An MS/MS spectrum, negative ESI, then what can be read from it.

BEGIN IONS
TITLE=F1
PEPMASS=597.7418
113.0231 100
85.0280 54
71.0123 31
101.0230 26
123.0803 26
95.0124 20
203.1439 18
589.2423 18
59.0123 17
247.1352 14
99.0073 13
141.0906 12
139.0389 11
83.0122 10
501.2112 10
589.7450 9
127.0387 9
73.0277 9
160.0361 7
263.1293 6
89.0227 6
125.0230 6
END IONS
By mass alone: 89.0227 C3H5O3-, 73.0277 C3H5O2-, 71.0123 C3H3O2-, 59.0123 C2H3O2-. Formula: undetermined. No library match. The spectrum may be mixed. Elutes at 11.5 min. Energy setting: 30.

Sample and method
Organism or sample type: Mus musculus
Instrument: Thermo Q Exactive Orbitrap
Study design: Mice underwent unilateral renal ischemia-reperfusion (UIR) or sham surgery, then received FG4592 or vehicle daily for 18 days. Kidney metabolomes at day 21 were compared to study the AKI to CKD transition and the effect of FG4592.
Run details: method: negative mode; material: kidney; treatment: unilateral ischemia-reperfusion (UIR); strain: C57BL/6; time: day 21 after surgery
Dataset: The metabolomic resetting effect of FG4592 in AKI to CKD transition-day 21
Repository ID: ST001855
